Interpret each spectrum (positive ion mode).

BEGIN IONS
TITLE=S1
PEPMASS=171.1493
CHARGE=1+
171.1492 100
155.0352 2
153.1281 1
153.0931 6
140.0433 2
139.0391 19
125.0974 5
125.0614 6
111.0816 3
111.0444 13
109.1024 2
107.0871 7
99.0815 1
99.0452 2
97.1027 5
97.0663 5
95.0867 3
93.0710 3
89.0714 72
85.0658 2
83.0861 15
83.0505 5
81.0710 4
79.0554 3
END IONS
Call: Likely formula C9H18N2O ([M+H]+, ion C9H19N2O+). Estimated probability 0.90. Retention 3 s.
Peaks:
- 83.0861 = C6H11+
- 89.0714 = C3H9N2O+
- 171.1492 = C9H19N2O+ (precursor)
Possible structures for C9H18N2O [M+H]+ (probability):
- 3-Cyclohexyl-1,1-dimethylurea, CN(C)C(=O)NC1CCCCC1 (0.25)
- 1-Cyclohexyl-3-ethylurea, CCNC(=O)NC1CCCCC1 (0.05)
- none of these (0.70)

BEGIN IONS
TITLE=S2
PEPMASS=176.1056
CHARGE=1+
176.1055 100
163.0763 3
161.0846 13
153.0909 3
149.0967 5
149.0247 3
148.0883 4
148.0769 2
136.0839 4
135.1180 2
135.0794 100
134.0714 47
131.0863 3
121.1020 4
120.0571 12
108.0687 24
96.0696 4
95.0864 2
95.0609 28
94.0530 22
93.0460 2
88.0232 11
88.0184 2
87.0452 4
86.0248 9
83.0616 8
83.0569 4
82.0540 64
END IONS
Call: By mass alone: 134.0714 C7H8N3+. Retention 4 s.

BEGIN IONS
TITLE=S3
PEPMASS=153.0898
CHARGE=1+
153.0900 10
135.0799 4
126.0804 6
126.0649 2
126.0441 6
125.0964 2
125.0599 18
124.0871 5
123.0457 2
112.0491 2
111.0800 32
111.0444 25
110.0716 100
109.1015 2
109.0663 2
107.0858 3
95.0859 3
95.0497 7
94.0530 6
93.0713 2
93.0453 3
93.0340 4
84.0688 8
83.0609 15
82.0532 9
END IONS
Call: Likely formula C9H12O2 ([M+H]+, ion C9H13O2+). Retention 4 s.

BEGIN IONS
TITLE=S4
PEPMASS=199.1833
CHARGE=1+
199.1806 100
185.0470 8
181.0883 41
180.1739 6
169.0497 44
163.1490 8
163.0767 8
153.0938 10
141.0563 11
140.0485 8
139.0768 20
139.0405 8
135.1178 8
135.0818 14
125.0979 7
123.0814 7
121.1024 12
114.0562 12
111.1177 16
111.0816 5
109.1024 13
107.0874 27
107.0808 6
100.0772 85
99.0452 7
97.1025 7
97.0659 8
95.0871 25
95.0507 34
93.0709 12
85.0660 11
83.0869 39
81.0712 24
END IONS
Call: By mass alone: 111.1177 C8H15+. Retention 10 s.

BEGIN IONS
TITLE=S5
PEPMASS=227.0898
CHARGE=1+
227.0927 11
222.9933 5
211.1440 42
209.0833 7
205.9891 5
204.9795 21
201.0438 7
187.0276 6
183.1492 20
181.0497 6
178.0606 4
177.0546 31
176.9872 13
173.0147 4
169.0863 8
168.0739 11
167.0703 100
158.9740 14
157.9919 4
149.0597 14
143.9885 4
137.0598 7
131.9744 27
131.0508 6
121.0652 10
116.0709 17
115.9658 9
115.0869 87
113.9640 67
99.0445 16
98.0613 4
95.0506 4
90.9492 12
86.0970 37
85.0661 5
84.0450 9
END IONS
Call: By mass alone: 121.0652 C8H9O+, 116.0709 C5H10NO2+, 115.0869 C5H11N2O+, 99.0445 C5H7O2+, 84.0450 C4H6NO+. Retention 31 s.

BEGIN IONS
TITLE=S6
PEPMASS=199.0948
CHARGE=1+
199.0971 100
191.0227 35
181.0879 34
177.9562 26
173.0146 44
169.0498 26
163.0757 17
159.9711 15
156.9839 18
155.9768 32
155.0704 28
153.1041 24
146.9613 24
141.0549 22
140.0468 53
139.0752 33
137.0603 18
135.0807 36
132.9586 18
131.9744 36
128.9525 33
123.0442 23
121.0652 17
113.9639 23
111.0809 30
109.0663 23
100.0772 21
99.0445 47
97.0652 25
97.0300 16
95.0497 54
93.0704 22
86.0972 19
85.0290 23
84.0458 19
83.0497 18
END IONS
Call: By mass alone: 155.0704 C8H11O3+, 141.0549 C7H9O3+, 135.0807 C9H11O+, 123.0442 C7H7O2+. Retention 32 s.

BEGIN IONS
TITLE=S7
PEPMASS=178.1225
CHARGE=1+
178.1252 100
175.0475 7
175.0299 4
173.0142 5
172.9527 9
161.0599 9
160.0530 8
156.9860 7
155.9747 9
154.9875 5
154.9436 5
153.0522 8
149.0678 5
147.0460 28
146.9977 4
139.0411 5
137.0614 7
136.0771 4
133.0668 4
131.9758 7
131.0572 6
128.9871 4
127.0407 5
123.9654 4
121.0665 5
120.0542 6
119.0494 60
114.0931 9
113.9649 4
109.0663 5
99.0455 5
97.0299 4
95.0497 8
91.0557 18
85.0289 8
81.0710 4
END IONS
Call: Losses from the precursor: C3H9N to 119.0494. By mass alone: 95.0497 C6H7O+. Retention 32 s.

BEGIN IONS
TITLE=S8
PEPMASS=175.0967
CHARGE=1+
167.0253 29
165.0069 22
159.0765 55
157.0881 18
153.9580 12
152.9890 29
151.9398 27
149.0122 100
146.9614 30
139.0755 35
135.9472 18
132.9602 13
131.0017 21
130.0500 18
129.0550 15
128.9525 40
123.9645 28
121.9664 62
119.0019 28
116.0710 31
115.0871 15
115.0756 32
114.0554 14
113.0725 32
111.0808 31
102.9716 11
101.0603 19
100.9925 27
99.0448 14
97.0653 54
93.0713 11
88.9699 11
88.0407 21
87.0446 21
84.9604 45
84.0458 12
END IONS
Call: Tentative composition C8H15O4+. Some main peaks are unassigned, so the spectrum may be mixed. Retention 33 s.

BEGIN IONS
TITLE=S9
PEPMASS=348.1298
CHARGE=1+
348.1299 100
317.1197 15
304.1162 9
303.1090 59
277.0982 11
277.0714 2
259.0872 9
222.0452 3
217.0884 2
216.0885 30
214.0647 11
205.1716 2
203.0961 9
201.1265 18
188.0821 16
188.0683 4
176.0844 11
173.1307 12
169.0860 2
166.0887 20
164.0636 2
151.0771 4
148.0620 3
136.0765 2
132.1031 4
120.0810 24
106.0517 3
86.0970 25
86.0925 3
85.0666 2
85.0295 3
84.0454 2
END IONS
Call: [M+H]+ of C15H17N5O5; best candidate, uncertain: Kinetin Riboside, OCC1OC(n2cnc3c(NCc4ccco4)ncnc32)C(O)C1O. Estimated probability 0.51. Retention 34 s.
Peaks:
- 86.0970 = C5H12N+
- 120.0810 = C8H10N+
- 148.0620 = C6H6N5+
- 176.0844 = C11H12O2+•
- 188.0821 = C10H10N3O+
- 201.1265 = C12H15N3+•
- 216.0885 = C10H10N5O+
- 303.1090 = C14H15N4O4+
- 304.1162 = C14H16N4O4+•
- 348.1299 = C15H18N5O5+ (precursor)
Possible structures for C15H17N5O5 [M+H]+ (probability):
- Kinetin Riboside, OCC1OC(n2cnc3c(NCc4ccco4)ncnc32)C(O)C1O (0.51)
- none of these (0.49)

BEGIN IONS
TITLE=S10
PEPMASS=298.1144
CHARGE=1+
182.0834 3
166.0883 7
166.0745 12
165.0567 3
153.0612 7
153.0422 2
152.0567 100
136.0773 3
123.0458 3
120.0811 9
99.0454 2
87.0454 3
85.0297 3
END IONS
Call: Ion formula C11H16N5O5+; adduct and structure open. A better scan would help confirm this. Estimated probability 0.98. Retention 34 s.
Peaks:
- 120.0811 = C8H10N+
- 152.0567 = C5H6N5O+
- 166.0745 = C8H10N2O2+•

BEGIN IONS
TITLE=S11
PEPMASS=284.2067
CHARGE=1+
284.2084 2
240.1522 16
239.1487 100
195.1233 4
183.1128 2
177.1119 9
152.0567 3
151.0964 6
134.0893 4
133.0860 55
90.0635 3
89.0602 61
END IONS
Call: [M+NH4]+ of C12H26O6; best candidate, uncertain: 3,6,9,12,15-Pentaoxaheptadecan-1-ol, CCOCCOCCOCCOCCOCCO. Class: Organooxygen compounds. Estimated probability 0.55. Retention 34 s.
Peaks:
- 89.0602 = C4H9O2+
- 133.0860 = C6H13O3+
- 151.0964 = C6H15O4+
- 239.1487 = C10H23O6+
- 284.2084 = C12H30NO6+ (precursor)
Possible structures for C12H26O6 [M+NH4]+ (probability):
- 3,6,9,12,15-Pentaoxaheptadecan-1-ol, CCOCCOCCOCCOCCOCCO (0.55)
- none of these (0.45)

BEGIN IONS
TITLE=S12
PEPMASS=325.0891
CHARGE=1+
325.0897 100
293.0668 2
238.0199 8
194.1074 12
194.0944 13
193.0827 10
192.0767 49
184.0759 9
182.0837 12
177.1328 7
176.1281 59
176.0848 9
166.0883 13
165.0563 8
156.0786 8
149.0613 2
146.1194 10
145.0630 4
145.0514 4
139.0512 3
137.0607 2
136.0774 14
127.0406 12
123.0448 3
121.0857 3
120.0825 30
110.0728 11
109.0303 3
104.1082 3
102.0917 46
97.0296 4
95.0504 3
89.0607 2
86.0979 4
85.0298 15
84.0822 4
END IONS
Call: By mass alone: 123.0448 C7H7O2+, 102.0917 C5H12NO+. Retention 35 s.

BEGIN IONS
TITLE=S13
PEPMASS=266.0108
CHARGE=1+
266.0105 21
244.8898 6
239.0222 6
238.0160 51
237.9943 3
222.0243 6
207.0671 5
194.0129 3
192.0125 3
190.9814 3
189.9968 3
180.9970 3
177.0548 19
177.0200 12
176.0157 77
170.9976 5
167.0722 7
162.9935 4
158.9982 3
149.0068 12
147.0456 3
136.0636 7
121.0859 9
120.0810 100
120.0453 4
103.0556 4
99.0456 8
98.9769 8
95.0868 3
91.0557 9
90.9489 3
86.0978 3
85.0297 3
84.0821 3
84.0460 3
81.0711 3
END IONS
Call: Losses from the precursor: CO to 238.0160. Retention 35 s.

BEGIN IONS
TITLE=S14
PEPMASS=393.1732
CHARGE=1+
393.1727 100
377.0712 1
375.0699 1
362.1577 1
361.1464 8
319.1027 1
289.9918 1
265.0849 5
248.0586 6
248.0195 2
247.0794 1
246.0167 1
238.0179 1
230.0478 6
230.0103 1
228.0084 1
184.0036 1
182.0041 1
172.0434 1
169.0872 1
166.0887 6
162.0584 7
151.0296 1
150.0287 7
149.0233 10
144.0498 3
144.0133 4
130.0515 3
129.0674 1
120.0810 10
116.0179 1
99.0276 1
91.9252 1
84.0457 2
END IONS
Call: Losses from the precursor: CH4O to 361.1464. By mass alone: 120.0810 C8H10N+. Often a marker: 120.0810 (phenylalanine immonium); isomers are possible. Retention 36 s.

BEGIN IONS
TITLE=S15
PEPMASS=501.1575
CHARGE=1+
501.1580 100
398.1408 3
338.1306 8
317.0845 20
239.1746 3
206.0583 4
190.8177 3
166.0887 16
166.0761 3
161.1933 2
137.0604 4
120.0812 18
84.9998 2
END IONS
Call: By mass alone: 137.0604 C8H9O2+, 120.0812 C8H10N+. Often a marker: 120.0812 (phenylalanine immonium); isomers are possible. Retention 36 s.

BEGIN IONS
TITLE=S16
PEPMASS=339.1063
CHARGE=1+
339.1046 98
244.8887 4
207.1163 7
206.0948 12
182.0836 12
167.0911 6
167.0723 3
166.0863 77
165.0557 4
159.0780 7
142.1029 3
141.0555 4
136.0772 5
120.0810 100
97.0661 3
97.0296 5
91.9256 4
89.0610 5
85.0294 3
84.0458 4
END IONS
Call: By mass alone: 120.0810 C8H10N+. Often a marker: 120.0810 (phenylalanine immonium); isomers are possible. Tentative formulas, best first: C10H20N4O7P+, score 0.08. Retention 36 s.

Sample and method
Listed for the study as a whole: Homo sapiens, environmental samples
Acquired on: Orbitrap (Q-Exactive)
Preparation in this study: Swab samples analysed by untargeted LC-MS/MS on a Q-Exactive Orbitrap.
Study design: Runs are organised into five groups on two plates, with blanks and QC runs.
Material: swab
